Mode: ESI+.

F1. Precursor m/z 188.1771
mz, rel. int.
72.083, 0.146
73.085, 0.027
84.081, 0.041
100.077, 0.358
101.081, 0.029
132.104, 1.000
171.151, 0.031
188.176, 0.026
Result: Ion formula probably C9H22N3O+. A better scan would help confirm this. Much of the strong signal is not assigned to this ion. RT 0.2 min.

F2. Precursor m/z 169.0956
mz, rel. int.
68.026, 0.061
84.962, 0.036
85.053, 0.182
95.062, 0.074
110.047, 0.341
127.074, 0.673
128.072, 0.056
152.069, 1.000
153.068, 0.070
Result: Tentatively 2-(4,6-diamino-1,3,5-triazin-2-yl)guanidine, NC(N)=Nc1nc(N)nc(N)n1 (C4H8N8, [M+H]+). RT 0.3 min.
Ranked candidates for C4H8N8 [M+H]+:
- 0.67 2-(4,6-diamino-1,3,5-triazin-2-yl)guanidine, NC(N)=Nc1nc(N)nc(N)n1
- 0.33 none of these

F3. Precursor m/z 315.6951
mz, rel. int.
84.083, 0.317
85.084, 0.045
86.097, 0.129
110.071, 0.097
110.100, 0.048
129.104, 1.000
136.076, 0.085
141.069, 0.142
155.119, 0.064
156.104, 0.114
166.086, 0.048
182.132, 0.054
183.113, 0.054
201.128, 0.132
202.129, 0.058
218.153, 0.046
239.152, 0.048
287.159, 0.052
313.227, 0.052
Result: By mass alone: 110.071 C5H8N3+, 86.097 C5H12N+. No formula scored well. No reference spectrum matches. RT 2.7 min.

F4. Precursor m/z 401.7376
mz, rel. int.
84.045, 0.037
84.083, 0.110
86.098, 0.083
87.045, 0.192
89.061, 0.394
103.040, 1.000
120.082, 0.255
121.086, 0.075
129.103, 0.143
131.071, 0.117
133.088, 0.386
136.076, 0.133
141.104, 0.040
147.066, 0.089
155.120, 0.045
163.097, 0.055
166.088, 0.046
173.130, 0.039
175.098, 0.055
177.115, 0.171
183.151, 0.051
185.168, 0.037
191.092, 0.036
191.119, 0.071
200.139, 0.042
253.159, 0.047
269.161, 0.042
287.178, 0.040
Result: By mass alone: 129.103 C6H13N2O+, 103.040 C4H7O3+, 89.061 C4H9O2+, 87.045 C4H7O2+, 86.098 C5H12N+. Often a marker: 89.061 (polyethylene glycol unit); isomers are possible. No formula scored well. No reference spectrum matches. RT 2.9 min.

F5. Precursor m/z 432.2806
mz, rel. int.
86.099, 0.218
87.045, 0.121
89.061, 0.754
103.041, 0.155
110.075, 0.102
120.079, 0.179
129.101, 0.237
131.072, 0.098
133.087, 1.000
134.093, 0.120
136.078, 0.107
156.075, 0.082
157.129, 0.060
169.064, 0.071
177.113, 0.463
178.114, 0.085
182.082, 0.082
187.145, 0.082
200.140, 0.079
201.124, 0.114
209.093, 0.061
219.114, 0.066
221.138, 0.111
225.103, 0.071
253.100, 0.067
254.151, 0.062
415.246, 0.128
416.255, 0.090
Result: Ion formula probably C18H42NO10+. RT 3.0 min.

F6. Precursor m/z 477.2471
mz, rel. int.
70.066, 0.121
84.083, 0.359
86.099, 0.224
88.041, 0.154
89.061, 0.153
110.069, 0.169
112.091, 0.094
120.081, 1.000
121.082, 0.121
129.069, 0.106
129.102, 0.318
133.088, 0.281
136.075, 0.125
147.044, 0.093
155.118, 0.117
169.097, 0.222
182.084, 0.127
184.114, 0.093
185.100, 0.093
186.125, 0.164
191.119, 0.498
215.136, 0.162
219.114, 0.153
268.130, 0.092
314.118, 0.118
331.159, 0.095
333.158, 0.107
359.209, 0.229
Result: By mass alone: 120.081 C8H10N+, 89.061 C4H9O2+, 70.066 C4H8N+. Often a marker: 120.081 (phenylalanine immonium), 89.061 (polyethylene glycol unit); isomers are possible. No formula scored well. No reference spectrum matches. RT 3.1 min.

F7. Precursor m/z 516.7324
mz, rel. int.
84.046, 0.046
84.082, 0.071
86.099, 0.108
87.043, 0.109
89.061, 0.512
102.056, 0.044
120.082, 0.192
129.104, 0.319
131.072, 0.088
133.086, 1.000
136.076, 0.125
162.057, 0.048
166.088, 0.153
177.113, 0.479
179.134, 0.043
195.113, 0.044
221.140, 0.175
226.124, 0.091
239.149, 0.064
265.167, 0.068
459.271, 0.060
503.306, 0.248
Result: By mass alone: 129.104 C6H13N2O+, 120.082 C8H10N+, 89.061 C4H9O2+. Often a marker: 120.082 (phenylalanine immonium), 89.061 (polyethylene glycol unit); isomers are possible. No formula scored well. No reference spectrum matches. RT 3.2 min.

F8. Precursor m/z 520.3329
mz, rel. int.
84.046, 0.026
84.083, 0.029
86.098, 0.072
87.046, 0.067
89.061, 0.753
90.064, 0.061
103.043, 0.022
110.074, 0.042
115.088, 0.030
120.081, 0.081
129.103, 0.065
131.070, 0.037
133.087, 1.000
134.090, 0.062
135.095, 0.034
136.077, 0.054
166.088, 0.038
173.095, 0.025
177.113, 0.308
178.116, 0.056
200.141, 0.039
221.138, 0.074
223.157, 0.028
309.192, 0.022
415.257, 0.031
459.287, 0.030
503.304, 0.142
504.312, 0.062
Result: Likely undecaethylene glycol, OCCOCCOCCOCCOCCOCCOCCOCCOCCOCCOCCO (C22H46O12, [M+NH4]+). A better scan would help confirm this. RT 3.2 min.
Fragment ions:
- 177.113 = C8H17O4+
- 133.087 = C6H13O3+
- 89.061 = C4H9O2+
Ranked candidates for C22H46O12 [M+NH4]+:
- 0.76 undecaethylene glycol, OCCOCCOCCOCCOCCOCCOCCOCCOCCOCCOCCO
- 0.06 CCOC(O)COCCOCCOCCOCCOCCOCCOCCOCCOCCO
- 0.18 none of these

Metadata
Sample origin: Homo sapiens
Mass spectrometer: maXis
Preparation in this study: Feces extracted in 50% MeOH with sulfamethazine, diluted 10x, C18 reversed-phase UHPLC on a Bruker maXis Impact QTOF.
Treatment: with buffer
Material: feces
Method: C18 RP-UHPLC, Bruker maXis Impact
Clinical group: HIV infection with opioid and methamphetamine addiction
Extract: 50% methanol
Study: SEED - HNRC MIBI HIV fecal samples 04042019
